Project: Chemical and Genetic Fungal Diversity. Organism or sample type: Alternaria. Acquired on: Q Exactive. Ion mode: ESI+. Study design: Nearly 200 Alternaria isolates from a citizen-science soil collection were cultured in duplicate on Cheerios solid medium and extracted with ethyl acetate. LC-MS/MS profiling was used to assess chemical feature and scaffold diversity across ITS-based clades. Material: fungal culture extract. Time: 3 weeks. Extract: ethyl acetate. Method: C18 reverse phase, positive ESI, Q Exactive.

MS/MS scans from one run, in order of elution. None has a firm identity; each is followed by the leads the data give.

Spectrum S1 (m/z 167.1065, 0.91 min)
- big peaks [above 30% of base peak]: 167.1062 [C10H15O2+ (precursor)]
- mid-size peaks [5-30%]: 84.9595	107.0853 [C8H11+ (loss of C2H4O2)]	93.0697 [C7H9+ (loss of C3H6O2)]	79.0541 [C6H7+ (loss of C4H8O2)]	121.0651 [C8H9O+ (loss of C2H6O)]	121.1009	149.0718	125.0595 [C7H9O2+ (loss of C3H6)]	121.0762
- small peaks [below 5%]: 81.0698 [C6H9+ (loss of C4H6O2)]	97.0647 [C6H9O+ (loss of C4H6O)]	139.0872	111.0439 [C6H7O2+ (loss of C4H8)]	149.0602	149.0958 [C10H13O+ (loss of H2O)]	102.9701	123.0919
Annotation: Composition C10H15O2+; not identified further. (p = 1.00)

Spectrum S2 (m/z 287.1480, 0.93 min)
- big peaks [above 30% of base peak]: 113.0595 [C6H9O2+ (loss of C8H14O4)]
- mid-size peaks [5-30%]: 158.0597	175.0863	130.0650	69.0336 [C4H5O+]	165.0546	206.0363	208.0327	172.0967	121.0282 [C7H5O2+ (loss of C7H18O4)]
- small peaks [below 5%]: 95.0490 [C6H7O+ (loss of C8H16O5)]	185.0709	97.0283 [C5H5O2+ (loss of C9H18O4)]	179.0699	142.0859	260.0038	133.0647	118.0648
Annotation: Tentatively C=C(C)C(=O)OCCOCCOCCOC(=O)C(=C)C (C14H22O6, [M+H]+). (p = 0.67).
Structure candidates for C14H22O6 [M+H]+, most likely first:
- C=C(C)C(=O)OCCOCCOCCOC(=O)C(=C)C 0.67
- none of these 0.33

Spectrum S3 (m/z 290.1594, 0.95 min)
- big peaks [above 30% of base peak]: 139.0389 [C7H7O3+ (loss of C6H17NO3)]	121.0283 [C7H5O2+ (loss of C6H19NO4)]	95.0854 [C7H11+ (loss of C6H13NO6)]
- mid-size peaks [5-30%]: 123.0803 [C8H11O+ (loss of C5H13NO5)]	81.0698 [C6H9+]	167.0338	193.0494	123.0440 [C7H7O2+ (loss of C6H17NO4)]	81.0335 [C5H5O+]	177.0545 [C10H9O3+ (loss of C3H15NO3)]	95.0491 [C6H7O+ (loss of C7H17NO5)]	273.1121	77.0055	169.0494	205.0493	97.0284 [C5H5O2+ (loss of C8H19NO4)]	195.0287	79.0542 [C6H7+]
Annotation: C13H24NO6+; most likely C13H20O6 as [M+NH4]+. No structure assigned. This scan alone may not settle the call. (p = 0.87)

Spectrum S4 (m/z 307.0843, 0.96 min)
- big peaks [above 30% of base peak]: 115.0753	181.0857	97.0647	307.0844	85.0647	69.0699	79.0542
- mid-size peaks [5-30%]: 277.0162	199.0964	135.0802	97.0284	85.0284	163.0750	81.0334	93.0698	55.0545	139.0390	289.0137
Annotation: Tentative formulas, best first: C12H19O7S+ 0.84. Top candidate: [M+H]+ of C12H18O7S. Under C12H19O7S+: fragment formulas: 199.0964 C10H15O4+, 181.0857 C10H13O3+, 163.0750 C10H11O2+, 139.0390 C7H7O3+, 135.0802 C9H11O+, 115.0753 C6H11O2+, 97.0647 C6H9O+, 97.0284 C5H5O2+, 93.0698 C7H9+, 85.0647 C5H9O+, 85.0284 C4H5O2+, 81.0334 C5H5O+, 79.0542 C6H7+, 69.0699 C5H9+, 55.0545 C4H7+.

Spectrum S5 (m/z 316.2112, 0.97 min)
- big peaks [above 30% of base peak]: 316.2113 [C16H30NO5+ (precursor)]	216.1229 [C10H18NO4+ (loss of C6H12O)]	102.0913 [C5H12NO+]
- mid-size peaks [5-30%]: 176.0916 [C7H14NO4+ (loss of C9H16O)]	159.0650 [C7H11O4+ (loss of C9H19NO)]	123.1167 [C9H15+ (loss of C7H15NO5)]
- small peaks [below 5%]: 115.0388 [C5H7O3+]	85.0647 [C5H9O+]	217.1264	84.0807 [C5H10N+]	81.0699 [C6H9+]	116.1069 [C6H14NO+]	242.0477	196.0427	57.0701	62.0603	99.0439	184.1694
Annotation: Tentatively COC(=O)CCC(=O)OCCN1C(C)(C)CC(O)CC1(C)C (C16H29NO5, [M+H]+). (p = 0.63).
Structure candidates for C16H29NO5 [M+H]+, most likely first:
- COC(=O)CCC(=O)OCCN1C(C)(C)CC(O)CC1(C)C 0.63
- C=C(CC(=O)OC)OOCCN1C(C)(C)CC(O)CC1(C)C 0.06
- COC(=O)CCC(=O)OCCN1C(C)(C)CCC(O)C1(C)C 0.03
- none of these 0.28

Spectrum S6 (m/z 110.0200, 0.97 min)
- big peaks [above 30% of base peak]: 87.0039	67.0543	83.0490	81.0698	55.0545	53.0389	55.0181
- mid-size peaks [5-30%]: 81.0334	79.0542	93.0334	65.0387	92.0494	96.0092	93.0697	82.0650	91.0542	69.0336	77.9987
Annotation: Low-mass fragments fit 65.0387 C5H5+, 55.0181 C3H3O+.

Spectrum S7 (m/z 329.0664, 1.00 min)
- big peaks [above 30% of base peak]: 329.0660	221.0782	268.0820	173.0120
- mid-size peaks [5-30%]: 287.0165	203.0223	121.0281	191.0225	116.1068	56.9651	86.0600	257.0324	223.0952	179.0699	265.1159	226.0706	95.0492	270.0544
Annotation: Low-mass fragments fit 116.1068 C6H14NO+, 95.0492 C6H7O+, 86.0600 C4H8NO+.

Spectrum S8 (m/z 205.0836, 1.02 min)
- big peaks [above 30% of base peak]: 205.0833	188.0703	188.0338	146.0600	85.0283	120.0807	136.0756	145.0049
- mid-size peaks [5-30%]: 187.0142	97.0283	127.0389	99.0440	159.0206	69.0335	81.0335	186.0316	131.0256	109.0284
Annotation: Low-mass fragments fit 136.0756 C8H10NO+, 127.0389 C6H7O3+, 109.0284 C6H5O2+, 99.0440 C5H7O2+, 97.0283 C5H5O2+, 85.0283 C4H5O2+, 81.0335 C5H5O+, 69.0335 C4H5O+. Commonly read as 136.0756 (tyrosine immonium), though other structures fit.

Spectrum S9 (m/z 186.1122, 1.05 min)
- big peaks [above 30% of base peak]: 70.0651 [C4H8N+ (loss of C5H8O3)]	57.0701 [C4H9+ (loss of C5H7NO3)]	102.0912 [C5H12NO+ (loss of C4H4O2)]	140.0703 [C7H10NO2+ (loss of C2H6O)]	102.0549 [C4H8NO2+ (loss of C5H8O)]	125.0959 [C8H13O+ (loss of CH3NO2)]	85.0283 [C4H5O2+ (loss of C5H11NO)]	107.0854 [C8H11+ (loss of CH5NO3)]	81.0698 [C6H9+ (loss of C3H7NO3)]	116.0704 [C5H10NO2+ (loss of C4H6O)]	121.1010
- mid-size peaks [5-30%]: 79.0542 [C6H7+ (loss of C3H9NO3)]	93.0698 [C7H9+ (loss of C2H7NO3)]	167.1068	97.1011 [C7H13+ (loss of C2H3NO3)]	85.0647 [C5H9O+ (loss of C4H7NO2)]	67.0543 [C5H7+ (loss of C4H9NO3)]	167.9976
Annotation: C9H16NO3+; most likely C9H15NO3 as [M+H]+. No structure assigned. (p = 0.85)

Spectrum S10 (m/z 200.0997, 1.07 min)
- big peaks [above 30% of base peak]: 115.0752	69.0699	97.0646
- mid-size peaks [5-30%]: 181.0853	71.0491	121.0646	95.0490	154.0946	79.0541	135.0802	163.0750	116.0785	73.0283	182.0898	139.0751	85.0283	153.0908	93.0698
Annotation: C10H15O4+; most likely C10H14O4 as [M+H]+. No structure assigned. The selected precursor is its M+1 isotope peak. (p = 0.89)

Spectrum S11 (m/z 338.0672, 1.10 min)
- big peaks [above 30% of base peak]: 273.0190 [C11H11Cl2N2O2+ (loss of CH7NO2)]	285.0188 [C12H11Cl2N2O2+ (loss of 2 H2O + NH3)]
- mid-size peaks [5-30%]: 303.0292 [C12H13Cl2N2O3+ (loss of H2O + NH3)]	158.0599 [C10H8NO+ (loss of C2H10Cl2N2O3)]	176.0705 [C10H10NO2+ (loss of C2H8Cl2N2O2)]	255.0085 [C11H9Cl2N2O+ (loss of CH9NO3)]	206.0364 [C11H9ClNO+ (loss of CH9ClN2O3)]	274.0219	184.1693	219.0318 [C11H8ClN2O+ (loss of CH10ClNO3)]	146.0600 [C9H8NO+ (loss of C3H10Cl2N2O3)]	115.0752 [C6H11O2+]	163.0866 [C9H11N2O+ (loss of C3H7Cl2NO3)]
- small peaks [below 5%]: 175.0864 [C10H11N2O+ (loss of C2H7Cl2NO3)]	286.0222	130.0649 [C9H8N+]	97.0648	118.0649
Annotation: C12H18Cl2N3O4+; most likely C12H14Cl2N2O4 as [M+NH4]+. No structure assigned. (p = 0.85).
Structure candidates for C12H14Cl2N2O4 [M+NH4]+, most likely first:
- NC(=O)c1ccc(C(O)C(CO)NC(=O)C(Cl)Cl)cc1 0.18
- O=CNc1ccc(C(O)C(CO)NC(=O)C(Cl)Cl)cc1 (in silico) 0.12
- none of these 0.70

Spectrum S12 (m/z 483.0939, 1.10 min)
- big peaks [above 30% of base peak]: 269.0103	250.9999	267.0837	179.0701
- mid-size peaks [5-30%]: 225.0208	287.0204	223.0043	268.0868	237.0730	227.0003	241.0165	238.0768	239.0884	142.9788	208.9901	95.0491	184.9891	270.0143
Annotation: Likely metal adduct ion. (p = 0.54)

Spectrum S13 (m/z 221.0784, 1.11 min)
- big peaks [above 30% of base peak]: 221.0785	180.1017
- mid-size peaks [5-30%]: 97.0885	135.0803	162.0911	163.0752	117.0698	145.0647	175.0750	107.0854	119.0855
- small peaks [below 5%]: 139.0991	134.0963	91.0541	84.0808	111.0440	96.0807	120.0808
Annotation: Low-mass fragments fit 135.0803 C9H11O+, 119.0855 C9H11+, 111.0440 C6H7O2+, 107.0854 C8H11+, 91.0541 C7H7+, 84.0808 C5H10N+.

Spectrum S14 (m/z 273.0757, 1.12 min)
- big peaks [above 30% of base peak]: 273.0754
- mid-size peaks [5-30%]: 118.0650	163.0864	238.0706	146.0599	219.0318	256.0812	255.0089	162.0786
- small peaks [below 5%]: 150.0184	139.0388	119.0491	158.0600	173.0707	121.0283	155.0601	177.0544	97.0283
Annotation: Reads as calcium adduct ion (CaC9H17N2O5+). (p = 0.50)

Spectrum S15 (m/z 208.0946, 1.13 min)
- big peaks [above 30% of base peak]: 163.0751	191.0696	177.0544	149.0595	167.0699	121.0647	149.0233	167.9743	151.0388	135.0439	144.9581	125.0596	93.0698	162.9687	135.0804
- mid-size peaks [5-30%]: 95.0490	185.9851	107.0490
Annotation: Tentative composition C9H15NNaO3+. This ion alone may not settle the call.

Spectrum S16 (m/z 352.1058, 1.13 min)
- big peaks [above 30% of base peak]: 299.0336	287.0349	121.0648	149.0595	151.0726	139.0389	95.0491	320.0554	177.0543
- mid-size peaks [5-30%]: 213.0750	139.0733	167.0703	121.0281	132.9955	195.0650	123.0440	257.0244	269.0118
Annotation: Reads as calcium adduct ion (CaC15H22NO6+). (p = 0.52)

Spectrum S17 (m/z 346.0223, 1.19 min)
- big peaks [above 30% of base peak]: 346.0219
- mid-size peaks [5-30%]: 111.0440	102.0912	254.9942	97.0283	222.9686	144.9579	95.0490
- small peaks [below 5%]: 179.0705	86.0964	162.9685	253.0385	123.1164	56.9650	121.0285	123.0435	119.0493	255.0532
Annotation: Low-mass fragments fit 123.1164 C9H15+, 123.0435 C7H7O2+, 111.0440 C6H7O2+, 102.0912 C5H12NO+, 97.0283 C5H5O2+, 95.0490 C6H7O+, 86.0964 C5H12N+. Commonly read as 86.0964 (leucine or isoleucine immonium), though other structures fit.

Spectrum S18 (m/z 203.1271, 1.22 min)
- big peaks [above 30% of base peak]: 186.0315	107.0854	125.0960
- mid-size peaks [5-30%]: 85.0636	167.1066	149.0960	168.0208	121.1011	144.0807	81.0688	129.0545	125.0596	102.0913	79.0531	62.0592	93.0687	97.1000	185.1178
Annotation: Composition C10H19O4+; not identified further. This scan alone may not settle the call.

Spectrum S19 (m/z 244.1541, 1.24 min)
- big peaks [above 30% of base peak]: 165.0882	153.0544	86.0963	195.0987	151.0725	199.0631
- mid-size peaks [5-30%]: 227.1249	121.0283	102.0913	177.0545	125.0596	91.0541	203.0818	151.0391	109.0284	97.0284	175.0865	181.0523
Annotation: Composition C12H22NO4+; not identified further. This scan alone may not settle the call. Much of the strong signal is not assigned to this ion.

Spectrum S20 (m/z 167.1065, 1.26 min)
- big peaks [above 30% of base peak]: 167.1061 [C10H15O2+ (precursor)]
- mid-size peaks [5-30%]: 84.9595	121.0757	149.0707	107.0854 [C8H11+ (loss of C2H4O2)]	93.0697 [C7H9+ (loss of C3H6O2)]	121.0646 [C8H9O+ (loss of C2H6O)]	79.0541 [C6H7+ (loss of C4H8O2)]	139.0863	121.1009	125.0595 [C7H9O2+ (loss of C3H6)]	123.0200	123.0914	149.0958 [C10H13O+ (loss of H2O)]	97.0647 [C6H9O+ (loss of C4H6O)]
- small peaks [below 5%]: 149.0593	81.0698 [C6H9+ (loss of C4H6O2)]	139.0749 [C8H11O2+ (loss of C2H4)]
Annotation: Composition C10H15O2+; not identified further. (p = 1.00).
Structure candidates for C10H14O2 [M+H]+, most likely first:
- Nepetalactone, CC1=COC(=O)C2C(C)CCC12 0.07
- Wine lactone, CC1=CC2OC(=O)C(C)C2CC1 0.04
- 6-Pentyl-2H-pyran-2-one, CCCCCc1cccc(=O)o1 0.04
- none of these 0.85

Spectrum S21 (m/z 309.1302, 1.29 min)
- big peaks [above 30% of base peak]: 309.1300 [C14H22NaO6+ (precursor)]
- mid-size peaks [5-30%]: 136.0616	267.0840 [C11H16NaO6+ (loss of C3H6)]	95.0491 [C6H7O+]
- small peaks [below 5%]: 115.0753 [C6H11O2+ (loss of C8H11NaO4)]	227.0220	153.0546 [C8H9O3+ (loss of C6H13NaO3)]	123.0437 [C7H7O2+ (loss of C7H15NaO4)]	81.0698 [C6H9+]	252.0312	97.0647 [C6H9O+]	222.0578	265.1063	181.0863 [C10H13O3+ (loss of C4H9NaO3)]	79.0542 [C6H7+]	287.0242	121.0649 [C8H9O+ (loss of C6H13NaO5)]	81.0335 [C5H5O+]
Annotation: C14H22NaO6+; most likely C14H22O6 as [M+Na]+. No structure assigned. This scan alone may not settle the call. (p = 0.73)

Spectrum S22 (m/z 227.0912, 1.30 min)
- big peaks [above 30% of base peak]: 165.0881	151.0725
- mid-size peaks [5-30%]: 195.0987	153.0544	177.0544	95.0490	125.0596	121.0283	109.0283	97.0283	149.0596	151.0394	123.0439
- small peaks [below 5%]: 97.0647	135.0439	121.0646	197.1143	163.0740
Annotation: C11H15O5+; most likely C11H14O5 as [M+H]+. No structure assigned. Much of the strong signal is not assigned to this ion.

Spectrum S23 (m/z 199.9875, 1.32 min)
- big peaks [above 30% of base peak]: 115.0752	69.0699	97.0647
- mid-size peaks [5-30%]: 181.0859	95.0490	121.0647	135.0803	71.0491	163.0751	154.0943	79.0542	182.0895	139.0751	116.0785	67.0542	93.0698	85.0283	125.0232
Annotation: Reads as iron adduct ion (FeC5H8N2O3+). This scan alone may not settle the call. (p = 0.92)

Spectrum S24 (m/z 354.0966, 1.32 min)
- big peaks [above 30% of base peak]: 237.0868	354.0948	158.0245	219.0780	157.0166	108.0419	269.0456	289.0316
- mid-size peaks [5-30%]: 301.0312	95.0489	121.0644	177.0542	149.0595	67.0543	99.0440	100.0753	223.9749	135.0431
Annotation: Low-mass fragments fit 121.0644 C8H9O+, 100.0753 C5H10NO+, 99.0440 C5H7O2+, 95.0489 C6H7O+, 67.0543 C5H7+.

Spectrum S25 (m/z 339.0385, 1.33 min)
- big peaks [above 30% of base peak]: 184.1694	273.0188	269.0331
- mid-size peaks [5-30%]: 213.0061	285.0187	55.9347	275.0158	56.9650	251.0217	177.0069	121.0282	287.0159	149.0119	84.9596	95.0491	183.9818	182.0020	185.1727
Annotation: Reads as iron adduct ion (FeC13H17NO6+). This scan alone may not settle the call. (p = 0.73)
